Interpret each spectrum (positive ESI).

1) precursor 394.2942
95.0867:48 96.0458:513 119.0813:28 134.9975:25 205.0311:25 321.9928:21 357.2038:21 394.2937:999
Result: Tentative composition C23H40NO4+. A better scan would help confirm this. Observed at 5.9 min.

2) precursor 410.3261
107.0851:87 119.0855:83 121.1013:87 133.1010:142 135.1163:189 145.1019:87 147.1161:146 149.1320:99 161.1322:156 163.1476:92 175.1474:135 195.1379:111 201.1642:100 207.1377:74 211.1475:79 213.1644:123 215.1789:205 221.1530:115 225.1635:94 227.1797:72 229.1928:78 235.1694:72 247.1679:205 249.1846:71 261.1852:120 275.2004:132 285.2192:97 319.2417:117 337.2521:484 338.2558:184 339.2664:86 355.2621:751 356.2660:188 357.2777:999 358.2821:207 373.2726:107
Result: [M+NH4]+ of C24H40O4: Deoxycholic acid, CC(CCC(=O)O)C1CCC2C3CCC4CC(O)CCC4(C)C3CC(O)C12C, or an isomer much like it. Some main peaks are unassigned, so the spectrum may be mixed. Observed at 6.0 min.

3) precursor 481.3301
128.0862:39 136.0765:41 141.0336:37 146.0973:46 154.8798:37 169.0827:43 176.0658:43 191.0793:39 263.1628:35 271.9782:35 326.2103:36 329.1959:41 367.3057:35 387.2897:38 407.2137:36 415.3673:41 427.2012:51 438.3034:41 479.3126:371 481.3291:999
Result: Tentative composition C29H46NaO4+. Another ion of the same compound would help confirm this. Observed at 6.4 min.

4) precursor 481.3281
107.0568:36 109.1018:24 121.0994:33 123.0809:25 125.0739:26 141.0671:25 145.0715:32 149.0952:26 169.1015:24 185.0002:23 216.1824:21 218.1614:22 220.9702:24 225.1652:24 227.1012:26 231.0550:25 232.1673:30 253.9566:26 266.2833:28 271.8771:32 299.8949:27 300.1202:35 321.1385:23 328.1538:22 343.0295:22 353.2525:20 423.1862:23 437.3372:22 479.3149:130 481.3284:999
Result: Composition C29H46NaO4+; not identified further. Another ion of the same compound would help confirm this. Observed at 6.4 min.

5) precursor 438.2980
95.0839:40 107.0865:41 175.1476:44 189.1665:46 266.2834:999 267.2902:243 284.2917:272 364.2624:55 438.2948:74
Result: A weak lead: LPE O-16:1, C21H44NO6P, [M+H]+. A better scan would help confirm this. Observed at 6.6 min.
Peak formulas, by exact mass: 107.0865 C8H11+; 175.1476 C13H19+; 266.2834 C18H36N+; 364.2624 C18H39NO4P+ (loss of C3H6O2); 438.2948 C21H45NO6P+ (precursor)

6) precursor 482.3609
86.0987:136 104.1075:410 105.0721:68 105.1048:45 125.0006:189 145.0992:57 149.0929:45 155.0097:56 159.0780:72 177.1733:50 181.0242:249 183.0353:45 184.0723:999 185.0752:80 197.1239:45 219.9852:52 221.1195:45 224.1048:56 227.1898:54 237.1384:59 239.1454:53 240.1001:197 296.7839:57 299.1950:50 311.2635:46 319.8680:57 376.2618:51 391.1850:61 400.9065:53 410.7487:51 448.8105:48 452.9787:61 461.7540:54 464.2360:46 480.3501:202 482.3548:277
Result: Composition C24H53NO6P+; not identified further. A better scan would help confirm this. Observed at 6.8 min.

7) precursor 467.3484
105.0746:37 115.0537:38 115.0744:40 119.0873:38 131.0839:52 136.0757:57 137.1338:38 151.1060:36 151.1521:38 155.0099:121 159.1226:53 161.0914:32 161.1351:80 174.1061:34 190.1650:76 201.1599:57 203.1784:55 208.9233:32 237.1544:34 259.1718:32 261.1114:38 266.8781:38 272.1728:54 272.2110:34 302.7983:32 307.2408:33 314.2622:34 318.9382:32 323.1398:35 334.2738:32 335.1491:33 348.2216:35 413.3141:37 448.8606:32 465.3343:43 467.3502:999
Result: Low-mass fragments fit 161.0914 C6H13N2O3+, 136.0757 C8H10NO+, 115.0537 C9H7+. Possible markers: 136.0757 (tyrosine immonium). Observed at 7.0 min.

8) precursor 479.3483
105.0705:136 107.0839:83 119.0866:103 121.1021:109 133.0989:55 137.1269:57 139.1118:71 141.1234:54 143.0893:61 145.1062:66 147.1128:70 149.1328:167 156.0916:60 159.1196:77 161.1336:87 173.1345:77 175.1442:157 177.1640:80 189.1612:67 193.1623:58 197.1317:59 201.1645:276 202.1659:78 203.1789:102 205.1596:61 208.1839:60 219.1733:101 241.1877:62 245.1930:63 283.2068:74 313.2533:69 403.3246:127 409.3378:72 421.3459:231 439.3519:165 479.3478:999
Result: Tentative composition C30H48NaO3+. Observed at 7.5 min.
Peak formulas, by exact mass: 105.0705 C8H9+; 121.1021 C9H13+; 139.1118 C9H15O+; 149.1328 C11H17+; 177.1640 C13H21+; 197.1317 C15H17+; 201.1645 C15H21+; 203.1789 C15H23+; 205.1596 C14H21O+; 219.1733 C15H23O+; 283.2068 C20H27O+; 313.2533 C22H33O+; 479.3478 C30H48NaO3+ (precursor)

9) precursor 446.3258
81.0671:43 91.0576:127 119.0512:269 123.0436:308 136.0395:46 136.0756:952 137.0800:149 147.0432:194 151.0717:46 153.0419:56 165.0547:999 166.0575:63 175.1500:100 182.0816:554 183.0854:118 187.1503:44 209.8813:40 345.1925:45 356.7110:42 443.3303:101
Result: Composition C27H44NO4+; not identified further. A better scan would help confirm this. Observed at 7.6 min.
Peak formulas, by exact mass: 123.0436 C7H7O2+; 136.0395 C7H6NO2+; 136.0756 C8H10NO+; 147.0432 C9H7O2+; 165.0547 C9H9O3+; 182.0816 C9H12NO3+

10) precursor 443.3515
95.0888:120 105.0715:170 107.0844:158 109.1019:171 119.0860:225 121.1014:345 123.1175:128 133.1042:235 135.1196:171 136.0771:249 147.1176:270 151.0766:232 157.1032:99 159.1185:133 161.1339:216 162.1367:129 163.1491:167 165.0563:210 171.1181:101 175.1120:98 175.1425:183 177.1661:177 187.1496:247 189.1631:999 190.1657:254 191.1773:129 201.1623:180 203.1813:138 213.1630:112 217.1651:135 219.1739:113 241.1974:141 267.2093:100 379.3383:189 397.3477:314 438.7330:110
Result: Composition C29H47O3+; not identified further. A better scan would help confirm this. Observed at 7.7 min.

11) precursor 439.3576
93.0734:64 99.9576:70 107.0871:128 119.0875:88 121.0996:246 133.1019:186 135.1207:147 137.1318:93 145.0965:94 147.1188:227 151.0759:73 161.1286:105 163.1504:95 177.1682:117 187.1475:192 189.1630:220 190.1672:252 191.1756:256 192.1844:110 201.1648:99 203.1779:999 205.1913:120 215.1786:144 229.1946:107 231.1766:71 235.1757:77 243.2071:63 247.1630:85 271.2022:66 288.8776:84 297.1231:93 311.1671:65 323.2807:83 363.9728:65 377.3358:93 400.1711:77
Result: Composition C30H47O2+; not identified further. Observed at 7.8 min.

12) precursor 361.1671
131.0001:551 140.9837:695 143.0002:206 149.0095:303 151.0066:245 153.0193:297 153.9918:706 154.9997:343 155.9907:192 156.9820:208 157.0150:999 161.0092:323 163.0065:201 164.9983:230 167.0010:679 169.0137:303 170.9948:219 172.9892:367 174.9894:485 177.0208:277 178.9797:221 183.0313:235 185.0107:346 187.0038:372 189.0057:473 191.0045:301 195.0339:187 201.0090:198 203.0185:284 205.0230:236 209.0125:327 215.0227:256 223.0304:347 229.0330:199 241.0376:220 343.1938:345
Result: Likely metal adduct ion. A better scan would help confirm this. Observed at 7.9 min.

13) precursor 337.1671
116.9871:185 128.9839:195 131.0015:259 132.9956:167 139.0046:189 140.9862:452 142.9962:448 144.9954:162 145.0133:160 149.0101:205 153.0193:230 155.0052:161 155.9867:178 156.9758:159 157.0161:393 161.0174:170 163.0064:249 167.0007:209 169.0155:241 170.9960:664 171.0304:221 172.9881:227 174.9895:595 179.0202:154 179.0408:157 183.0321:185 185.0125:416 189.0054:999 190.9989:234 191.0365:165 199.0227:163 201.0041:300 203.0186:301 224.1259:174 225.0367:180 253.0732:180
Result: Likely metal adduct ion. Observed at 7.9 min.

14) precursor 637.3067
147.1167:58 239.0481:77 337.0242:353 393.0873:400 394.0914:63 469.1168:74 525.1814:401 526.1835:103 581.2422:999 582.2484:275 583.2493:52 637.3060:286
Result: Tentative composition C33H51O8P2+. Observed at 8.1 min.
Peak formulas, by exact mass: 147.1167 C11H15+; 337.0242 C11H15O8P2+; 393.0873 C15H23O8P2+; 469.1168 C21H27O8P2+; 525.1814 C25H35O8P2+; 581.2422 C29H43O8P2+ (loss of C4H8); 637.3060 C33H51O8P2+ (precursor)
Chance of each structure for C33H50O8P2 [M+H]+: CC(C)(C)c1ccc(OP2(=O)OCC3(CO2)COP(=O)(Oc2ccc(C(C)(C)C)cc2C(C)(C)C)OC3)c(C(C)(C)C)c1 47%; not listed 53%

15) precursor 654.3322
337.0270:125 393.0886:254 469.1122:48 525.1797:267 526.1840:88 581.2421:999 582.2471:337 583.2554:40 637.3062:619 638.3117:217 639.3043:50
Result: Tentative composition C33H54NO8P2+. The call may need more than this one scan. Observed at 8.1 min.
Peak formulas, by exact mass: 393.0886 C18H21NO5P2+•; 525.1797 C25H35O8P2+; 581.2421 C29H43O8P2+ (loss of C4H11N); 637.3062 C33H51O8P2+ (loss of NH3)

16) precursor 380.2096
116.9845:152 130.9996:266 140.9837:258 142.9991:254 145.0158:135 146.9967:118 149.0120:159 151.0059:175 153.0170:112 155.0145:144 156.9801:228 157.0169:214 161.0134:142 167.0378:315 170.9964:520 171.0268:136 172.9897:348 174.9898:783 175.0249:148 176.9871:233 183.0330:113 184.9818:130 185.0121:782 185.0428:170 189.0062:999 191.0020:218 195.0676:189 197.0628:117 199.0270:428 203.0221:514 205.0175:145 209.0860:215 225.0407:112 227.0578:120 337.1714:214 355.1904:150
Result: Likely metal adduct ion. Observed at 8.3 min.

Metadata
Sample origin: Mus musculus
Instrument: impact
Sample: health: healthy; material: caecum tissue; method: C18 RP-UHPLC, Bruker Maxis Impact, positive ESI; extract: methanol-water (1:1)
Study: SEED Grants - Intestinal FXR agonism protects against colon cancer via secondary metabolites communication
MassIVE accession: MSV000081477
